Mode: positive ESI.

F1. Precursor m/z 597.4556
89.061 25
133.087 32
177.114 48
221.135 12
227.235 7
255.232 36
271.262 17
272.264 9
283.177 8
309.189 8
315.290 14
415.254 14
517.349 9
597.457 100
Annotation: Ion C31H65O10+, likely [M+H]+ of C31H64O10; structure open. Likely class: Organooxygen compounds. Confidence 0.87. tR 6.9 min.
Peak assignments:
  89.061 C4H9O2+
  133.087 C6H13O3+
  177.114 C8H17O4+
  255.232 C16H31O2+
  271.262 C17H35O2+
  283.177 C12H27O7+
  309.189 C14H29O7+
  315.290 C19H39O3+
  415.254 C18H39O10+
  597.457 C31H65O10+ precursor
Candidates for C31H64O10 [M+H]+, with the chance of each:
  CCCCCCCCCCCCCOCCOCCOCCOCCOCCOCCOCCOCCOCCO 32%
  CC(C)CCCCCCCCCCOCCOCCOCCOCCOCCOCCOCCOCCOCCO 5%
  CCCCCCCCCCC(C)COCCOCCOCCOCCOCCOCCOCCOCCOCCO 4%
  none of these 59%

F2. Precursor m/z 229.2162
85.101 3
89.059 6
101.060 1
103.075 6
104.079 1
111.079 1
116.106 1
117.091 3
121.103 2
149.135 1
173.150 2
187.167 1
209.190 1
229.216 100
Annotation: Composition C14H29O2+; not identified further. This scan alone may not settle the call. tR 6.9 min.

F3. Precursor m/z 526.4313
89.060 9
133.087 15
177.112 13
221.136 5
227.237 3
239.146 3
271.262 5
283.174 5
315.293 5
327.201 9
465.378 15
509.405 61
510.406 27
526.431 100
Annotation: Ion C27H60NO8+, likely [M+NH4]+ of C27H56O8; structure open. Likely class: Organooxygen compounds. Confidence 0.90. tR 7.0 min.
Peak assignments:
  227.237 C15H31O+
  271.262 C17H35O2+
  283.174 C12H27O7+
  327.201 C14H31O8+
  465.378 C25H53O7+ (C2H7NO lost)
  509.405 C27H57O8+ (NH3 lost)
  526.431 C27H60NO8+ precursor
Candidates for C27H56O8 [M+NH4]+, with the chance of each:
  CCCCCCCCCCCCCOCCOCCOCCOCCOCCOCCOCCO 23%
  CC(C)CCCCCCCCCCOCCOCCOCCOCCOCCOCCOCCO 16%
  none of these 61%

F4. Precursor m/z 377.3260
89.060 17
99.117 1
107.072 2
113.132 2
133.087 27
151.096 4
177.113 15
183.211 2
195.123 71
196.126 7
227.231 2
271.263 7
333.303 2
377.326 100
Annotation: Tentatively 2-[2-[2-(2-tridecoxyethoxy)ethoxy]ethoxy]ethanol, CCCCCCCCCCCCCOCCOCCOCCOCCO or a related isomer (C21H44O5, [M+H]+). Likely class: Organooxygen compounds. Confidence 0.55. tR 7.0 min.
Peak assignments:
  151.096 C6H15O4+
  195.123 C8H19O5+
  271.263 C17H35O2+
  377.326 C21H45O5+ precursor
Candidates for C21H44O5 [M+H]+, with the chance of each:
  2-[2-[2-(2-tridecoxyethoxy)ethoxy]ethoxy]ethanol, CCCCCCCCCCCCCOCCOCCOCCOCCO 55%
  none of these 45%

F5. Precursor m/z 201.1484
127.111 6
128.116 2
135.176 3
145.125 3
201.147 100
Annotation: Ion C11H21O3+, likely [M+H]+ of C11H20O3; structure open. tR 7.0 min.

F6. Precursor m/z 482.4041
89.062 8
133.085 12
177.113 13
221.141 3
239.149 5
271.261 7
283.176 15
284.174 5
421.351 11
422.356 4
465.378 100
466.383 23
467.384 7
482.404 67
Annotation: Ion C25H56NO7+, likely [M+NH4]+ of C25H52O7; structure open. Likely class: Organooxygen compounds. Confidence 0.88. tR 7.0 min.
Peak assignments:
  239.149 C10H23O6+
  283.176 C12H27O7+
  421.351 C23H49O6+ (C2H7NO lost)
  465.378 C25H53O7+ (NH3 lost)
  482.404 C25H56NO7+ precursor
Candidates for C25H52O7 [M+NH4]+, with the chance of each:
  CCCCCCCCCCCCCOCCOCCOCCOCCOCCOCCO 33%
  CC(C)CCCCCCCCCCOCCOCCOCCOCCOCCOCCO 15%
  none of these 52%

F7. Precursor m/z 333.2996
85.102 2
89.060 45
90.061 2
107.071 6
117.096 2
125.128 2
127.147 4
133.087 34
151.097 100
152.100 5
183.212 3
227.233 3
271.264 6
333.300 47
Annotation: Tentatively 2-[2-(2-tridecoxyethoxy)ethoxy]ethanol, CCCCCCCCCCCCCOCCOCCOCCO or a related isomer (C19H40O4, [M+H]+). Likely class: Organooxygen compounds. Confidence 0.51. tR 7.0 min.
Peak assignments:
  107.071 C4H11O3+
  151.097 C6H15O4+
  271.264 C17H35O2+ (C2H6O2 lost)
  333.300 C19H41O4+ precursor
Candidates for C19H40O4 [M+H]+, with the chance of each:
  2-[2-(2-tridecoxyethoxy)ethoxy]ethanol, CCCCCCCCCCCCCOCCOCCOCCO 41%
  none of these 59%

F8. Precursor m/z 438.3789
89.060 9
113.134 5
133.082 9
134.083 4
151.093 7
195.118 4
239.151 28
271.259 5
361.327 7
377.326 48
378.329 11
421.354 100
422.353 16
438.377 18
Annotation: Best ion formula, uncertain: C23H52NO6+. Another ion of the same compound would help confirm this. Confidence 0.75. tR 7.0 min.
Peak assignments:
  239.151 C10H23O6+
  377.326 C21H45O5+ (C2H7NO lost)
  421.354 C23H49O6+ (NH3 lost)
  438.377 C23H52NO6+ precursor

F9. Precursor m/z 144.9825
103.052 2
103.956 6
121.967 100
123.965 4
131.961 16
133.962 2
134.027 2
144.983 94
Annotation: Best ion formula, uncertain: C5H2N2NaS+. This scan alone may not settle the call. Much of the strong signal is not assigned to this ion. tR 7.0 min.

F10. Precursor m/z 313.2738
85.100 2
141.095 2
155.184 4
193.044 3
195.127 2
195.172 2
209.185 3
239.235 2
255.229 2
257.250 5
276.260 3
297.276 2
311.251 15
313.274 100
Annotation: Best ion formula, uncertain: C19H37O3+. This scan alone may not settle the call. tR 7.1 min.

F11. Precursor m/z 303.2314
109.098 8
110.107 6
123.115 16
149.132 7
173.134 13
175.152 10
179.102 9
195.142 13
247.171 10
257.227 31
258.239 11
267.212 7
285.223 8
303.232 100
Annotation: Composition C20H31O2+; not identified further. tR 7.1 min.

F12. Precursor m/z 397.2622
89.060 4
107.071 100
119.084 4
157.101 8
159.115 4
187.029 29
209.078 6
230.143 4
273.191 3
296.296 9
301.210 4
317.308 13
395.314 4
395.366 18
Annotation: Best ion formula, uncertain: C19H41O6S+. This scan alone may not settle the call. Confidence 0.80. tR 7.1 min.
Peak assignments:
  107.071 C4H11O3+
  157.101 C12H13+
  187.029 C4H11O6S+
Candidates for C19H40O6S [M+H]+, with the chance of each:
  CCCCCCCCCCCC(CCS(=O)(=O)O)COCCOCCO 11%
  none of these 89%

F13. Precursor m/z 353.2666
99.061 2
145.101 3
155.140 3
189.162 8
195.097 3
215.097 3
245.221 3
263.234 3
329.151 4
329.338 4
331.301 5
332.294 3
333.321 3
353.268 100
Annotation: Composition C19H38NaO4+; not identified further. Another ion of the same compound would help confirm this. tR 7.1 min.

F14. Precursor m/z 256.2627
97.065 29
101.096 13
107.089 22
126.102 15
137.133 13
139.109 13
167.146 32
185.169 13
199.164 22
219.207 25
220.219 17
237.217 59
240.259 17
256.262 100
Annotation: Best ion formula, uncertain: C16H34NO+. Much of the strong signal is not assigned to this ion. tR 7.1 min.

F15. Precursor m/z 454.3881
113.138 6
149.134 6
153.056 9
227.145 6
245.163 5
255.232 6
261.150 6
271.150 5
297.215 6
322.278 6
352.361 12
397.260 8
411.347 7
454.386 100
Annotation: Best ion formula, uncertain: C27H52NO4+. tR 7.1 min.

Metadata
Sample origin: Homo sapiens
MS platform: maXis
Preparation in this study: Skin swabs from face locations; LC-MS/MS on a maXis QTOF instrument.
Material: facial skin swab
Treatment: Colgate facial cleanser
Time: day 14, 88 hours after use
Dataset: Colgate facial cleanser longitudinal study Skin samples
Tags: Facial cleanser, skin, temporal
